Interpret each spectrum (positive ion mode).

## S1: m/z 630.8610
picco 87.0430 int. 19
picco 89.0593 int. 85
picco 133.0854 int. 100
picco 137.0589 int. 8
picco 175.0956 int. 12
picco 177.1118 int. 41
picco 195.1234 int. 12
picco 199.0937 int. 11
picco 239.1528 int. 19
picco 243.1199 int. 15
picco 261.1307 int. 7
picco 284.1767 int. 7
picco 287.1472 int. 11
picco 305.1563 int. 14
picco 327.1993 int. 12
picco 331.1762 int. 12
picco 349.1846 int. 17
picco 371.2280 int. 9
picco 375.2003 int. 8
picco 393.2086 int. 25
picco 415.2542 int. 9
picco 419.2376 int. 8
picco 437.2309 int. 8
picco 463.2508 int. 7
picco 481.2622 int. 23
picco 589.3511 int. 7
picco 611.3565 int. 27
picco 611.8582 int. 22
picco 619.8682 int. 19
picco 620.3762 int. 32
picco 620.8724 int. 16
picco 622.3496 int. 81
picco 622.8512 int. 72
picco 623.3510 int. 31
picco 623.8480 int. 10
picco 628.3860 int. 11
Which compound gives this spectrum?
Fragments with one fitting formula: 89.0593 C4H9O2+, 87.0430 C4H7O2+. tR 215 s.

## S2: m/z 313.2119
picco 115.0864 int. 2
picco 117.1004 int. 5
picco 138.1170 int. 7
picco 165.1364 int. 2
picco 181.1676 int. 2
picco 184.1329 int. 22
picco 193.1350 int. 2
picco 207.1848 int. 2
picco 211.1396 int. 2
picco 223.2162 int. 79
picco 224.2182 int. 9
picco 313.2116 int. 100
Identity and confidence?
Tentative formulas, best first: C16H29N2O4+ 0.80. If right, neutral C16H28N2O4, [M+H]+. If C16H29N2O4+: peaks explained: 223.2162 C14H27N2+, 184.1329 C10H18NO2+. tR 216 s.

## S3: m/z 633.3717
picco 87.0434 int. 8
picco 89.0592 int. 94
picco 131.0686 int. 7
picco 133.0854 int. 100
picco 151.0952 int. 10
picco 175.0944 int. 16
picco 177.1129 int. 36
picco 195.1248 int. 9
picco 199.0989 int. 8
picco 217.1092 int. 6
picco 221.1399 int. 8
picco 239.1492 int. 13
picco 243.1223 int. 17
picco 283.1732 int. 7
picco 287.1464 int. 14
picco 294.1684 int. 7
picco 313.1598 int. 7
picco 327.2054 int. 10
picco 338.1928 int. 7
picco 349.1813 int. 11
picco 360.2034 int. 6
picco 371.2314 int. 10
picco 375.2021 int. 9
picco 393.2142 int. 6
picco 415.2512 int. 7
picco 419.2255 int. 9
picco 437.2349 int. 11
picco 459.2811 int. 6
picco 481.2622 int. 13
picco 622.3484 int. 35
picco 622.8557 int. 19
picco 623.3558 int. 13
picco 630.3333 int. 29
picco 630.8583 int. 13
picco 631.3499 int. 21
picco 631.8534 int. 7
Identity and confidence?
[M+H]+ of C28H56O15; best candidate, uncertain: COC(=O)CCOCCOCCOCCOCCOCCOCCOCCOCCOCCOCCOCCOCCO. A better scan would help confirm this. tR 216 s.
Peaks: 415.2512 C18H39O10+ | 287.1464 C14H23O6+ | 283.1732 C12H27O7+ | 243.1223 C12H19O5+ | 239.1492 C10H23O6+ | 151.0952 C6H15O4+ | 133.0854 C6H13O3+ | 89.0592 C4H9O2+ | 87.0434 C4H7O2+
Structure candidates for C28H56O15 [M+H]+, most likely first: COC(=O)CCOCCOCCOCCOCCOCCOCCOCCOCCOCCOCCOCCOCCO, p=0.61 | none of these, p=0.39

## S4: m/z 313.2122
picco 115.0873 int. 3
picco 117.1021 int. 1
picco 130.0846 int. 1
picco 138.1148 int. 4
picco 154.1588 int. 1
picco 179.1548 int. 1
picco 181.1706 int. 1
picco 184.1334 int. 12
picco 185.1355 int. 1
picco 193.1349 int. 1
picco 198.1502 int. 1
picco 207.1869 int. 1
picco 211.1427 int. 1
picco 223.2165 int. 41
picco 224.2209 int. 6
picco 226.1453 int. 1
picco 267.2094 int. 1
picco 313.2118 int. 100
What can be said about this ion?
Tentative formulas, best first: C16H29N2O4+ 0.86. If right, neutral C16H28N2O4, [M+H]+. If C16H29N2O4+: fragments: 223.2165 C14H27N2+, 184.1334 C10H18NO2+. tR 216 s.

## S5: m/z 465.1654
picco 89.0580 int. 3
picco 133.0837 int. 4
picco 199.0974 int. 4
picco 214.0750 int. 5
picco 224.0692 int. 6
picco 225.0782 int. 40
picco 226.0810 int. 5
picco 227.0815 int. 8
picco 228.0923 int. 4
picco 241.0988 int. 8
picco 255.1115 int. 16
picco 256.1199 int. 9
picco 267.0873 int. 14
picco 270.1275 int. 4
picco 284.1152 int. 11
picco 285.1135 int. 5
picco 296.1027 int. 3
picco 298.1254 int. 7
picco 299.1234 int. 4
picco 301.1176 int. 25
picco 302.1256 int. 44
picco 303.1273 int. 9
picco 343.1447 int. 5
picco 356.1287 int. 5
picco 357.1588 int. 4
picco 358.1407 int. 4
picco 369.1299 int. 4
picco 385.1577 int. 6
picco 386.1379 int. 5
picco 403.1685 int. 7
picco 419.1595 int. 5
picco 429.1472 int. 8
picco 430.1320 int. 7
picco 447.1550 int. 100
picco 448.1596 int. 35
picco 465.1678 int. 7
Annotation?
Ion C25H25N2O7+, likely [M+H]+ of C25H24N2O7; structure open. A better scan would help confirm this. tR 216 s.
Peaks: 465.1678 precursor | 447.1550 C25H23N2O6+ | 419.1595 C24H23N2O5+ | 386.1379 C24H20NO4+ | 356.1287 C23H18NO3+ | 343.1447 C22H19N2O2+ | 302.1256 C16H18N2O4+• | 301.1176 C16H17N2O4+ | 299.1234 C13H19N2O6+ | 284.1152 C16H16N2O3+• | 267.0873 C16H13NO3+• | 255.1115 C15H15N2O2+ | 225.0782 C14H11NO2+• | 224.0692 C14H10NO2+

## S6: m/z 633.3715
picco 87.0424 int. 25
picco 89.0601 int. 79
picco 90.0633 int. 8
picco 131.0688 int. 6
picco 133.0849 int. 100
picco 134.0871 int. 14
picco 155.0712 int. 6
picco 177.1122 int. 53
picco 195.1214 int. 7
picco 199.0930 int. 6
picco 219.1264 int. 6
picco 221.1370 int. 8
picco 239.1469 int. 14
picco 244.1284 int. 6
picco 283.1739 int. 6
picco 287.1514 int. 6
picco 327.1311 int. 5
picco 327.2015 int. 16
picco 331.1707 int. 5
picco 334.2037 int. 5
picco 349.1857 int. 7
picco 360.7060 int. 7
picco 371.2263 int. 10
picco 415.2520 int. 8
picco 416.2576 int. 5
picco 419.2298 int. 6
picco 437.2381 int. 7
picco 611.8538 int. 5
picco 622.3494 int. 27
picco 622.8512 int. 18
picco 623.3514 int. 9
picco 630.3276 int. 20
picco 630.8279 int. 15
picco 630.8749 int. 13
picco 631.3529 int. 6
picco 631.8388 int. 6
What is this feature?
[M+H]+ of C28H56O15; best candidate, uncertain: COC(=O)CCOCCOCCOCCOCCOCCOCCOCCOCCOCCOCCOCCOCCO. A better scan would help confirm this. tR 217 s.
Peaks: 415.2520 C18H39O10+ | 371.2263 C16H35O9+ | 327.2015 C14H31O8+ | 283.1739 C12H27O7+ | 239.1469 C10H23O6+ | 221.1370 C10H21O5+ | 195.1214 C8H19O5+ | 177.1122 C8H17O4+ | 133.0849 C6H13O3+ | 89.0601 C4H9O2+
Structure candidates for C28H56O15 [M+H]+, most likely first: COC(=O)CCOCCOCCOCCOCCOCCOCCOCCOCCOCCOCCOCCOCCO, p=0.61 | none of these, p=0.39

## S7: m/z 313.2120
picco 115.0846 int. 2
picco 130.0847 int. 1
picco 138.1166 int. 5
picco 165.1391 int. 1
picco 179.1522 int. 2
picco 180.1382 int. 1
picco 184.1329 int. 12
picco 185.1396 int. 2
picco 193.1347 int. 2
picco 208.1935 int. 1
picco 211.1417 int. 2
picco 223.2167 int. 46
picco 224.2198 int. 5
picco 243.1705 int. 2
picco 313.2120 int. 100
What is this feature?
Tentative formulas, best first: C16H29N2O4+ 0.89. If right, neutral C16H28N2O4, [M+H]+. If C16H29N2O4+: main product ions: 223.2167 C14H27N2+, 184.1329 C10H18NO2+. tR 217 s.

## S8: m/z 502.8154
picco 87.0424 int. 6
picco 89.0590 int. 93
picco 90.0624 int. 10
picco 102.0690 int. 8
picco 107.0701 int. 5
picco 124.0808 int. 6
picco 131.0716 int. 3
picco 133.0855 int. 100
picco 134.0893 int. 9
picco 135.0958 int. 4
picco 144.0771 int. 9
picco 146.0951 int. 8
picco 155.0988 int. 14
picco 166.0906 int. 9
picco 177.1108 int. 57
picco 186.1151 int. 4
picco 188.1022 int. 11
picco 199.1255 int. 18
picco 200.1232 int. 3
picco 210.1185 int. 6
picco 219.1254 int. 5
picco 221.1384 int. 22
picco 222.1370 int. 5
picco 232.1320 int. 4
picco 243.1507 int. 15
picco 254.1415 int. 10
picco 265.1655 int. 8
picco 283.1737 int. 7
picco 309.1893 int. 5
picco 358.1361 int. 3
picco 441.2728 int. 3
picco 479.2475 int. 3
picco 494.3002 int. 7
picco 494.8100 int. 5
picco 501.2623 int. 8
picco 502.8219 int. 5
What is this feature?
Fragments with one fitting formula: 146.0951 C10H12N+, 133.0855 C6H13O3+, 89.0590 C4H9O2+. tR 217 s.

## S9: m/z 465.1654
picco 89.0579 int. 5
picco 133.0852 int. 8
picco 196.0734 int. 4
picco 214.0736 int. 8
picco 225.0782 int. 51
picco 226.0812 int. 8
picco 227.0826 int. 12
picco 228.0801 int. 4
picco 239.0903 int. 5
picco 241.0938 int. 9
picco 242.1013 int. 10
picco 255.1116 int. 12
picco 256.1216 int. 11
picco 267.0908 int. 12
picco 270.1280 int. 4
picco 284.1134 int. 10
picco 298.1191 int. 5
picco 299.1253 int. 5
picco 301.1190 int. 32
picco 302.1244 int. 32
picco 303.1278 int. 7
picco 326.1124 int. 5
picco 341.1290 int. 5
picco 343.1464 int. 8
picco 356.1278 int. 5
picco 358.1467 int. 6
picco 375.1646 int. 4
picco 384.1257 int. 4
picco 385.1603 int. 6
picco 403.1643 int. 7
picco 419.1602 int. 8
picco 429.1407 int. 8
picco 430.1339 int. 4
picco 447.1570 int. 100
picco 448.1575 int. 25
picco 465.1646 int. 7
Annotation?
Ion C25H25N2O7+, likely [M+H]+ of C25H24N2O7; structure open. A better scan would help confirm this. tR 217 s.
Peaks: 465.1646 precursor | 429.1407 C25H21N2O5+ | 419.1602 C24H23N2O5+ | 403.1643 C24H23N2O4+ | 356.1278 C23H18NO3+ | 341.1290 C22H17N2O2+ | 302.1244 C16H18N2O4+• | 301.1190 C16H17N2O4+ | 299.1253 C18H19O4+ | 284.1134 C13H18NO6+ | 270.1280 C20H16N+ | 267.0908 C19H11N2+ | 255.1116 C15H15N2O2+ | 242.1013 C11H16NO5+ | 239.0903 C12H15O5+ | 228.0801 C17H10N+ | 225.0782 C14H11NO2+•

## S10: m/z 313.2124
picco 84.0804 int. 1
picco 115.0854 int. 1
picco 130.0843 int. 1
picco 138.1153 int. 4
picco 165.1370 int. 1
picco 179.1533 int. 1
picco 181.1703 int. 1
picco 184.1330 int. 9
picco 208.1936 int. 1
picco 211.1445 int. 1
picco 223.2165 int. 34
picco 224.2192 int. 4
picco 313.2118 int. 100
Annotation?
Tentative formulas, best first: C16H29N2O4+ 0.77. If right, neutral C16H28N2O4, [M+H]+. If C16H29N2O4+: fragment formulas: 223.2165 C14H27N2+, 184.1330 C10H18NO2+, 115.0854 C5H11N2O+. tR 218 s.

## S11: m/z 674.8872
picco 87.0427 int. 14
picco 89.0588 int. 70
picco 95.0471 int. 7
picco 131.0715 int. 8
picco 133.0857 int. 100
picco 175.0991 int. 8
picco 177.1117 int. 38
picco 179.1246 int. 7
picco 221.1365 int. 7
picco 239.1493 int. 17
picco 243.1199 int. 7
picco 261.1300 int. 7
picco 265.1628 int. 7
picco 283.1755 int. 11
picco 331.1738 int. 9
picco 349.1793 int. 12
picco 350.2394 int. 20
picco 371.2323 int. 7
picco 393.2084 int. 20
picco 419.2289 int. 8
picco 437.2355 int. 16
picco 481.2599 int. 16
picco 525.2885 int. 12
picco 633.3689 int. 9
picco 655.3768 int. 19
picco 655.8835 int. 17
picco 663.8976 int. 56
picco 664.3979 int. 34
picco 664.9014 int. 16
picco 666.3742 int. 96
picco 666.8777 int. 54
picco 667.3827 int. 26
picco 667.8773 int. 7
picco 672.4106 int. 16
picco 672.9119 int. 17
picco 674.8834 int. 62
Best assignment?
Fragments with one fitting formula: 133.0857 C6H13O3+, 89.0588 C4H9O2+. tR 218 s.

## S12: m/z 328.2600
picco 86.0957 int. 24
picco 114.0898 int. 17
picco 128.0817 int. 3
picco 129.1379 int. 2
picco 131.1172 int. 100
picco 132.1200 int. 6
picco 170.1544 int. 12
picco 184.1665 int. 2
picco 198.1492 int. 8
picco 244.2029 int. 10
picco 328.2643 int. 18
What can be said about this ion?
Fragments with one fitting formula: 86.0957 C5H12N+. Tentative formulas, best first: C17H34N3O3+ 0.33. tR 218 s.

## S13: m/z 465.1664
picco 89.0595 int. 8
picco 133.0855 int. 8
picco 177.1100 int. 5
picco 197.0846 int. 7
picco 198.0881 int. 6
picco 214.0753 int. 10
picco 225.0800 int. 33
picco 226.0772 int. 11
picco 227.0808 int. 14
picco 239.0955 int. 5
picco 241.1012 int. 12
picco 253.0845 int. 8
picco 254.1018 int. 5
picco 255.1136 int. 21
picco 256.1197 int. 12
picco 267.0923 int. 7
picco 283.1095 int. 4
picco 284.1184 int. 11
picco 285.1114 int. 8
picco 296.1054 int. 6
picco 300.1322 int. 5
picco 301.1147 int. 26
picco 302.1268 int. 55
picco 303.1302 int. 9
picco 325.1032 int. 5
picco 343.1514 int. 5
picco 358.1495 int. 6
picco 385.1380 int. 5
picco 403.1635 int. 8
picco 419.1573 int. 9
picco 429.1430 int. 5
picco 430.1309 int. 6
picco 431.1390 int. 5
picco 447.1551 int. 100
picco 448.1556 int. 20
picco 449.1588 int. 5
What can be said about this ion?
Ion C25H25N2O7+, likely [M+H]+ of C25H24N2O7; structure open. A better scan would help confirm this. tR 218 s.
Peaks: 447.1551 C25H23N2O6+ | 429.1430 C25H21N2O5+ | 419.1573 C24H23N2O5+ | 403.1635 C24H23N2O4+ | 385.1380 C20H21N2O6+ | 325.1032 C14H17N2O7+ | 302.1268 C16H18N2O4+• | 301.1147 C13H19NO7+• | 296.1054 C21H14NO+ | 285.1114 C17H17O4+ | 284.1184 C21H16O+• | 283.1095 C21H15O+ | 256.1197 C15H16N2O2+• | 254.1018 C12H16NO5+ | 253.0845 C16H13O3+ | 227.0808 C13H11N2O2+ | 226.0772 C18H10+•

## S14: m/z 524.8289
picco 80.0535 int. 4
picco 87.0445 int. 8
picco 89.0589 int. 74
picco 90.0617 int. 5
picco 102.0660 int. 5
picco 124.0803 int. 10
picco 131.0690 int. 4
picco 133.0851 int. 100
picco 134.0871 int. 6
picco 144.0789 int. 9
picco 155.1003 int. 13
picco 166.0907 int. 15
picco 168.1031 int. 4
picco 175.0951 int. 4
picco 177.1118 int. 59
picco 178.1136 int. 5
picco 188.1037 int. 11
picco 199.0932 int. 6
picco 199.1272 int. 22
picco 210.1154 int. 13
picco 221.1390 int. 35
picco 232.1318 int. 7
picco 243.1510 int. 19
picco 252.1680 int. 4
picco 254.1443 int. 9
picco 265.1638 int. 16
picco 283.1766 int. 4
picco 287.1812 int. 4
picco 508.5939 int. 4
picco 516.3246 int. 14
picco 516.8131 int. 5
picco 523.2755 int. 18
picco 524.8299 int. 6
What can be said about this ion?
Fragments with one fitting formula: 89.0589 C4H9O2+, 87.0445 C4H7O2+. tR 220 s.

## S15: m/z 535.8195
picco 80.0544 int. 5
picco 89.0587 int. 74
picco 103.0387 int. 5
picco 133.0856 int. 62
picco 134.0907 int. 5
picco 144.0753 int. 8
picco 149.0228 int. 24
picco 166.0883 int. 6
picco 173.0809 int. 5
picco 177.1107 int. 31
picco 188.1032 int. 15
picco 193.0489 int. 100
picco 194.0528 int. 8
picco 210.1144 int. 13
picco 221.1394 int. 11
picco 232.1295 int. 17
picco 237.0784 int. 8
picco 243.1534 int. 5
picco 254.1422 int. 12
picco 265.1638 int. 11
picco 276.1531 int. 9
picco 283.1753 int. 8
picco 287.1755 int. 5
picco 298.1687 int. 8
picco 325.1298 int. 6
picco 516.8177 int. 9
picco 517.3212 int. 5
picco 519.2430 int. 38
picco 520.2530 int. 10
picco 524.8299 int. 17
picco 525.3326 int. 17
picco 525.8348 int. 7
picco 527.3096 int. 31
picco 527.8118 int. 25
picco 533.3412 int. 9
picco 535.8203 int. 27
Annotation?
Fragments with one fitting formula: 133.0856 C6H13O3+, 89.0587 C4H9O2+. tR 220 s.

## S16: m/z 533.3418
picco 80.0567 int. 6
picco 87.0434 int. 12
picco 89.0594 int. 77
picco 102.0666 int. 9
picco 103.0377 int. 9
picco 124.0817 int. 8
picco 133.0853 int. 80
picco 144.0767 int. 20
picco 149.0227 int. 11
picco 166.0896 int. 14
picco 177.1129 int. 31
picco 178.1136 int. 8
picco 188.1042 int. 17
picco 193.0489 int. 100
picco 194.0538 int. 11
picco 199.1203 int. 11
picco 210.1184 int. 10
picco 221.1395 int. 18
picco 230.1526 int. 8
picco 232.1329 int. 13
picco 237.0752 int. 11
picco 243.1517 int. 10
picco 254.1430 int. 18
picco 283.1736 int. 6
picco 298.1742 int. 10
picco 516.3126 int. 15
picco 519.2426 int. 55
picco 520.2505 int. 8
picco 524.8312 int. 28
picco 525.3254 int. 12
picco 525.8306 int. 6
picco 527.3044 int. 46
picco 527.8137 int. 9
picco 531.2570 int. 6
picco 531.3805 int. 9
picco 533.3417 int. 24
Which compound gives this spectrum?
Losses from the precursor: NH3 to 516.3126. Fragments with one fitting formula: 89.0594 C4H9O2+, 87.0434 C4H7O2+. tR 220 s.

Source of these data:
Organism or sample type: Homo sapiens
Instrument: maXis
Study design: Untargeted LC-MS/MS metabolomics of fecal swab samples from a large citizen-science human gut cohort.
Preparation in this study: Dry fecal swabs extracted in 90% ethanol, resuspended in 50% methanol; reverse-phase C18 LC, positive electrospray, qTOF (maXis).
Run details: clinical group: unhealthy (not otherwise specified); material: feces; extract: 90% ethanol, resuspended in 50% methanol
Data set: AmericanGut3K dataset
Keywords: Fecal
